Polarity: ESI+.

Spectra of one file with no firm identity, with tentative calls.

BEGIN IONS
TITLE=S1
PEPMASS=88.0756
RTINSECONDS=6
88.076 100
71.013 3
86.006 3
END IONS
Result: Tentative composition C4H10NO+.

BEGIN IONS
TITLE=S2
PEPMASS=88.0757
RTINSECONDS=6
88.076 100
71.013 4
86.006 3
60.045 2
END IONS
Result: Likely formula C4H9NO ([M+H]+, ion C4H10NO+).

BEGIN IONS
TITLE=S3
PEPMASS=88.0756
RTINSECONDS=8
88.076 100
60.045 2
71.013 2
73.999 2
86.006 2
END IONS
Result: Likely formula C4H9NO ([M+H]+, ion C4H10NO+).

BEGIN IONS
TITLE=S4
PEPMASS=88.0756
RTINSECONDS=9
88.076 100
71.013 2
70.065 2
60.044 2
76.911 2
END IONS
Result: Likely formula C4H9NO ([M+H]+, ion C4H10NO+).
Assigned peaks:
88.076 C4H10NO+ precursor
70.065 C4H8N+
60.044 C2H6NO+
Ranked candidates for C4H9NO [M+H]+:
3-methylazetidin-2-ol, CC1CNC1O, p=0.18
Butyramide, CCCC(N)=O, p=0.12
1-methylazetidin-2-ol, CN1CCC1O, p=0.08
N-ethylacetamide, CCNC(C)=O, p=0.07
not listed, p=0.55

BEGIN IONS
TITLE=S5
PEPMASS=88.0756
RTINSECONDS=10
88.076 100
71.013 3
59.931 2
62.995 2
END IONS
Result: Ion formula C4H10NO+; adduct and structure open. A better scan would help confirm this.

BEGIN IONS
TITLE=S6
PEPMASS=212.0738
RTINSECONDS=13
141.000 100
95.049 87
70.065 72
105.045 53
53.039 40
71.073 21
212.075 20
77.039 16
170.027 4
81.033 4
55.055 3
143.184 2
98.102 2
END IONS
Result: [M+H]+ of C10H13NO2S, probably 1-(benzenesulfonyl)pyrrolidine, O=S(=O)(c1ccccc1)N1CCCC1. Likely class: Benzene and substituted derivatives.
Assigned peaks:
212.075 C10H14NO2S+ precursor
170.027 C7H8NO2S+
141.000 C6H5O2S+ (*S(=O)(=O)c1ccccc1)
95.049 C6H7O+
77.039 C6H5+ phenyl
70.065 C4H8N+ pyrrolinium (proline/pyrrolidine immonium)
53.039 C4H5+
Ranked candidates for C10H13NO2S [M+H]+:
1-(benzenesulfonyl)pyrrolidine, O=S(=O)(c1ccccc1)N1CCCC1, p=0.77
not listed, p=0.23

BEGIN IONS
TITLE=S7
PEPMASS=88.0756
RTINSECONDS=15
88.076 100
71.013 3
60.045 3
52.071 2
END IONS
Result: Likely formula C4H9NO ([M+H]+, ion C4H10NO+).

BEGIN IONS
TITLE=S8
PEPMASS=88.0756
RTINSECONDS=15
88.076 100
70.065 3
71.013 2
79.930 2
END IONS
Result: Likely formula C4H9NO ([M+H]+, ion C4H10NO+).

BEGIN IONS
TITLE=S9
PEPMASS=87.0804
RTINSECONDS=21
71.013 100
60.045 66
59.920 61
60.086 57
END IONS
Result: Ion formula C5H11O+; adduct and structure open. Another ion of the same compound would help confirm this. Much of the strong signal is not assigned to this ion.

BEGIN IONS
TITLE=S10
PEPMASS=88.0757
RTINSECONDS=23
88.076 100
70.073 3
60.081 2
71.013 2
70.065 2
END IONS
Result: Likely formula C4H9NO ([M+H]+, ion C4H10NO+).

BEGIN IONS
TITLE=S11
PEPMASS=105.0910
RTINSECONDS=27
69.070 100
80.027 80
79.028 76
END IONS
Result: Likely formula C5H12O2 ([M+H]+, ion C5H13O2+).

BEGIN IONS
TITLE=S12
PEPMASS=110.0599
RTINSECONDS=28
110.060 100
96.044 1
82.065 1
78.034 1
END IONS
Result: Likely formula C6H7NO ([M+H]+, ion C6H8NO+).
Assigned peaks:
110.060 C6H8NO+ precursor
96.044 C5H6NO+
82.065 C5H8N+
78.034 C5H4N+
Ranked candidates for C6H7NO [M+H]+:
1-Methyl-2-pyridone, Cn1ccccc1=O, p=0.30
2-methoxypyridine, COc1ccccn1, p=0.13
Picoline-N-oxide, Cc1cccc[n+]1[O-], p=0.06
not listed, p=0.51

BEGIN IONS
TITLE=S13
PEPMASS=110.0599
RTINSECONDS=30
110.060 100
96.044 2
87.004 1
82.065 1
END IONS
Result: Likely formula C6H7NO ([M+H]+, ion C6H8NO+).
Assigned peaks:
110.060 C6H8NO+ precursor
96.044 C5H6NO+
82.065 C5H8N+
Ranked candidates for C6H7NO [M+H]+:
1-Methyl-2-pyridone, Cn1ccccc1=O, p=0.30
3-Hydroxy-2-methylpyridine, Cc1ncccc1O, p=0.13
2-methoxypyridine, COc1ccccn1, p=0.08
not listed, p=0.49

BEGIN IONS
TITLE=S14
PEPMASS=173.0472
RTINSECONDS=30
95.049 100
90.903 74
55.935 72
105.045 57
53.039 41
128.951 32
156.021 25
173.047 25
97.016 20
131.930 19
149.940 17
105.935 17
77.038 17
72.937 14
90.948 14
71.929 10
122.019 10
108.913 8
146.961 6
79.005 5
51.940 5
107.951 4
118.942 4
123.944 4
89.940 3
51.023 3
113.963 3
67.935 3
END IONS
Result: Ion formula C6H10N2O2P+; adduct and structure open.

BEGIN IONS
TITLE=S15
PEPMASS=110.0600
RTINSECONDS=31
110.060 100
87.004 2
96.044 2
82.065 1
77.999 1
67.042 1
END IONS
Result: Ion formula C6H8NO+; adduct and structure open.
Assigned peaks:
110.060 C6H8NO+ precursor
96.044 C5H6NO+
82.065 C5H8N+
Ranked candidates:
1-Methyl-2-pyridone, Cn1ccccc1=O as [M+H]+, p=0.47
1-methylpyridin-1-ium-3-ol, C[n+]1cccc(O)c1 as [M]+, p=0.07
not listed, p=0.46

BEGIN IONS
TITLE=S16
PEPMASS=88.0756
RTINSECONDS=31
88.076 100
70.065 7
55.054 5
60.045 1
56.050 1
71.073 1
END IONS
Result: Likely formula C4H9NO ([M+H]+, ion C4H10NO+).
Assigned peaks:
88.076 C4H10NO+ precursor
70.065 C4H8N+
60.045 C2H6NO+
56.050 C3H6N+
Ranked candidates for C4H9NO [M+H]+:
1-hydroxy-2,3-dimethylaziridine, CC1C(C)N1O, p=0.13
2-(1-Aziridinyl)ethanol, OCCN1CC1, p=0.09
1-hydroxy-2,2-dimethylaziridine, CC1(C)CN1O, p=0.06
butanal oxime, CCCC=NO, p=0.04
not listed, p=0.68

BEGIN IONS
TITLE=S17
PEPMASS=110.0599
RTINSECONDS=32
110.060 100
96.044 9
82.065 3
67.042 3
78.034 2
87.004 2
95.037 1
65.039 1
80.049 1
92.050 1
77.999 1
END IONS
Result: Tentatively 1-Methyl-2-pyridone, Cn1ccccc1=O (C6H7NO, [M+H]+). Likely class: Pyridines and derivatives.
Assigned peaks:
110.060 C6H8NO+ precursor
96.044 C5H6NO+
95.037 C5H5NO+•
92.050 C6H6N+
82.065 C5H8N+
80.049 C5H6N+
78.034 C5H4N+
65.039 C5H5+
Ranked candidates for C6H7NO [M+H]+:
1-Methyl-2-pyridone, Cn1ccccc1=O, p=0.62
not listed, p=0.38

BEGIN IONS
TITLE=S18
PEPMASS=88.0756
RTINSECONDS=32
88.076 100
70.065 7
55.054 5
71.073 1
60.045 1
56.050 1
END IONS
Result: Likely formula C4H9NO ([M+H]+, ion C4H10NO+).
Assigned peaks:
88.076 C4H10NO+ precursor
70.065 C4H8N+
60.045 C2H6NO+
56.050 C3H6N+
Ranked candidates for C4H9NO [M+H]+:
1-hydroxy-2,3-dimethylaziridine, CC1C(C)N1O, p=0.16
2-(1-Aziridinyl)ethanol, OCCN1CC1, p=0.10
1-hydroxy-2,2-dimethylaziridine, CC1(C)CN1O, p=0.06
butanal oxime, CCCC=NO, p=0.04
not listed, p=0.64

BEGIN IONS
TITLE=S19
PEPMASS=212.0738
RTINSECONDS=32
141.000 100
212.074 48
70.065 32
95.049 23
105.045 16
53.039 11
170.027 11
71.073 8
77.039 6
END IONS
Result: [M+H]+ of C10H13NO2S, probably 1-(benzenesulfonyl)pyrrolidine, O=S(=O)(c1ccccc1)N1CCCC1. Likely class: Benzene and substituted derivatives.
Assigned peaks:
212.074 C10H14NO2S+ precursor
170.027 C7H8NO2S+
141.000 C6H5O2S+ (*S(=O)(=O)c1ccccc1)
95.049 C6H7O+
77.039 C6H5+ phenyl
70.065 C4H8N+ pyrrolinium (proline/pyrrolidine immonium)
53.039 C4H5+
Ranked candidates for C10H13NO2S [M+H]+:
1-(benzenesulfonyl)pyrrolidine, O=S(=O)(c1ccccc1)N1CCCC1, p=0.76
not listed, p=0.24
